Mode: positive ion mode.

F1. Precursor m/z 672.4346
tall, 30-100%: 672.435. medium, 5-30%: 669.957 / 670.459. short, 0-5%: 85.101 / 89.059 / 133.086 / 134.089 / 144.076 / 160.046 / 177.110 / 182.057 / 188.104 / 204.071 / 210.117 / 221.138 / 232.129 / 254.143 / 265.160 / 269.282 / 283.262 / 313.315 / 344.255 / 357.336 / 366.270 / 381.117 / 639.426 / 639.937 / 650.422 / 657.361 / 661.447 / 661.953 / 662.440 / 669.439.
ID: Fragments with one fitting formula: 89.059 C4H9O2+, 85.101 C6H13+. Retention 7.4 min.

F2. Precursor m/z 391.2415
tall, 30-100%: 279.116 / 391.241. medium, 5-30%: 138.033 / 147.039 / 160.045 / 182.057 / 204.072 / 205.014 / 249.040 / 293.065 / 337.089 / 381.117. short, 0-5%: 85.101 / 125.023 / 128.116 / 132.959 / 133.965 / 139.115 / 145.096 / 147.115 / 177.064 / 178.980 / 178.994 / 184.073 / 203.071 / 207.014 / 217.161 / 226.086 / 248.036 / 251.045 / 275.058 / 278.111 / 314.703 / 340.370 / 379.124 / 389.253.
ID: Fragments with one fitting formula: 145.096 C6H13N2O2+, 125.023 C6H5O3+, 85.101 C6H13+. Retention 7.6 min.

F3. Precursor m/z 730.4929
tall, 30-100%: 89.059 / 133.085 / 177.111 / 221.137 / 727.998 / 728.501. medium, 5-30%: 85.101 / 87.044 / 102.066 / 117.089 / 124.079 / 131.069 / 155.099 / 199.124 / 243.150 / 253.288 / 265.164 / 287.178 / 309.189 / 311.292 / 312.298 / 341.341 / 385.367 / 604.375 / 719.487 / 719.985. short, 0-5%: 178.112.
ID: Fragments with one fitting formula: 133.085 C6H13O3+, 131.069 C6H11O3+, 89.059 C4H9O2+, 87.044 C4H7O2+, 85.101 C6H13+. Retention 7.9 min.

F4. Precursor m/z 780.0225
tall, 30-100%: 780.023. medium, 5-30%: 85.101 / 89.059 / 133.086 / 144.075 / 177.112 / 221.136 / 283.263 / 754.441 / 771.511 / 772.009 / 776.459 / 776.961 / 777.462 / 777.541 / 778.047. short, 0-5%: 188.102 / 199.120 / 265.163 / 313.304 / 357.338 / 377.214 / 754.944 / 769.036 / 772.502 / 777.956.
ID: Fragments with one fitting formula: 89.059 C4H9O2+, 85.101 C6H13+. Retention 7.3 min.

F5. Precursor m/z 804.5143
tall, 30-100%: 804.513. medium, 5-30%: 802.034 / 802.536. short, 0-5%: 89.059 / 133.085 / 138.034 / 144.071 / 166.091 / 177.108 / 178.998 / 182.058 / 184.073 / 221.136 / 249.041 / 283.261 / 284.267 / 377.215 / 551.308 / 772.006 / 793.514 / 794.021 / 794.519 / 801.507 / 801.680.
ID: Fragments with one fitting formula: 133.085 C6H13O3+, 89.059 C4H9O2+. Retention 7.3 min.

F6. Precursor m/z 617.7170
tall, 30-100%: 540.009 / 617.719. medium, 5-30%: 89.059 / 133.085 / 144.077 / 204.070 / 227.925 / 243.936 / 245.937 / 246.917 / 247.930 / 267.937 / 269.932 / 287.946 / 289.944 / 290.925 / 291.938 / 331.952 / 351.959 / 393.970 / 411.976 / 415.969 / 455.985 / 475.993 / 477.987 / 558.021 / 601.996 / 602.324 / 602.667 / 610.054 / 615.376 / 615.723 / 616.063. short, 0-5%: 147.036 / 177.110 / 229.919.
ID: Likely inorganic or metal-containing ion. This scan alone may not settle the call. Retention 7.2 min.

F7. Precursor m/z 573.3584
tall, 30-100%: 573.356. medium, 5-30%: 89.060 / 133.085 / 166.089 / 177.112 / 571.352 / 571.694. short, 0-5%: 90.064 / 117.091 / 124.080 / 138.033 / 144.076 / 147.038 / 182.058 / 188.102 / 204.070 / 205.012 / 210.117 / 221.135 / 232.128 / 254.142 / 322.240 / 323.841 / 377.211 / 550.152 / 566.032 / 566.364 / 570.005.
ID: Fragments with one fitting formula: 133.085 C6H13O3+, 89.060 C4H9O2+. Retention 7.2 min.

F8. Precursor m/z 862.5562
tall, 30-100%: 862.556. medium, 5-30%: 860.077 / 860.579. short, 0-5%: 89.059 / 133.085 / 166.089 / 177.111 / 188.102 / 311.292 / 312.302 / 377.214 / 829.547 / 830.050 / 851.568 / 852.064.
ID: Fragments with one fitting formula: 133.085 C6H13O3+, 89.059 C4H9O2+. Retention 7.8 min.

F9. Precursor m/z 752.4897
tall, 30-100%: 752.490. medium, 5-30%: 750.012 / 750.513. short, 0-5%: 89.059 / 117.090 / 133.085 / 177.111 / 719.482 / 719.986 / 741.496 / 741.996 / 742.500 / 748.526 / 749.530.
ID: Fragments with one fitting formula: 133.085 C6H13O3+, 89.059 C4H9O2+. Retention 7.9 min.

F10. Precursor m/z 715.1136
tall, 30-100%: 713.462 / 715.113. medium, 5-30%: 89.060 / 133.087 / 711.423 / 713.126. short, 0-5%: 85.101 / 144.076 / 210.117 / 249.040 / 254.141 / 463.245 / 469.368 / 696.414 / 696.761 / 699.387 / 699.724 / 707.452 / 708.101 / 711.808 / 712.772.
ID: Fragments with one fitting formula: 89.060 C4H9O2+, 85.101 C6H13+. Retention 7.7 min.

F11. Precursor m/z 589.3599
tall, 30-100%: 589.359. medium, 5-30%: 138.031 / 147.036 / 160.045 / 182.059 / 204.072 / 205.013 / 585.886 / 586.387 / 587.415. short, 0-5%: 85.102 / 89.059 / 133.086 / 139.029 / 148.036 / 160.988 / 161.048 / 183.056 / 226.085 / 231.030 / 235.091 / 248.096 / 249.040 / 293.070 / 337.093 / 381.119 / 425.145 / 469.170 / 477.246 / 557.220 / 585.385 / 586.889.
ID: Fragments with one fitting formula: 133.086 C6H13O3+, 89.059 C4H9O2+. Retention 7.4 min.

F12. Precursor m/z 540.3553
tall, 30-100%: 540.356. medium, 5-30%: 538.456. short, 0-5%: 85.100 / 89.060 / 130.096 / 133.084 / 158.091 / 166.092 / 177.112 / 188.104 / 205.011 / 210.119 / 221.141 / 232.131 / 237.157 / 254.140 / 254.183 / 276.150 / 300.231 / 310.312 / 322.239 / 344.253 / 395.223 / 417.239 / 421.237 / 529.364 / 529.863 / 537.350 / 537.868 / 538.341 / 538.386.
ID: Fragments with one fitting formula: 89.060 C4H9O2+, 85.100 C6H13+. Retention 7.5 min.

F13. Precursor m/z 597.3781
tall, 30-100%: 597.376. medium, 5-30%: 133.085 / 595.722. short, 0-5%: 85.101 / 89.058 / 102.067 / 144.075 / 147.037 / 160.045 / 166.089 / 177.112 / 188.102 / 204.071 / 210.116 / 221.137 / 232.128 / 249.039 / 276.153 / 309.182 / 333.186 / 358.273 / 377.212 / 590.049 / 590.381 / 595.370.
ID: Fragments with one fitting formula: 89.058 C4H9O2+, 85.101 C6H13+. Retention 7.8 min.

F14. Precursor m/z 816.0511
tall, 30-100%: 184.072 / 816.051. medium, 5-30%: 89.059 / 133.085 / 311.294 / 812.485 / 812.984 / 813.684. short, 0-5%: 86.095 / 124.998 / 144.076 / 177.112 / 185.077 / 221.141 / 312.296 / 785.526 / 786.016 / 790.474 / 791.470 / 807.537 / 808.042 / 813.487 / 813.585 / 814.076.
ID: Fragments with one fitting formula: 133.085 C6H13O3+, 89.059 C4H9O2+. Retention 7.8 min.

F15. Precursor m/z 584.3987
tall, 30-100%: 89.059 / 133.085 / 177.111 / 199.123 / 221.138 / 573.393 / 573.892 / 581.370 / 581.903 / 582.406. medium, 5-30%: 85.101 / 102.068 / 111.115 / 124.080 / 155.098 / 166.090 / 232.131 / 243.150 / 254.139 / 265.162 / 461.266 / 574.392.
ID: Fragments with one fitting formula: 133.085 C6H13O3+, 89.059 C4H9O2+, 85.101 C6H13+. Retention 7.4 min.

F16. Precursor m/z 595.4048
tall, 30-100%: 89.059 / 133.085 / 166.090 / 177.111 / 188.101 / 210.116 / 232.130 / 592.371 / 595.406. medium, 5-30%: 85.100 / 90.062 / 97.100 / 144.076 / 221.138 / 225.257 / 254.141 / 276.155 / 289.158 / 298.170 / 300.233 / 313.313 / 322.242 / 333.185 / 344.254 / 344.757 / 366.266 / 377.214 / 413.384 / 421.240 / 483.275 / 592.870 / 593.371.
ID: Fragments with one fitting formula: 144.076 C5H10N3O2+, 133.085 C6H13O3+, 89.059 C4H9O2+, 85.100 C6H13+. Retention 7.4 min.
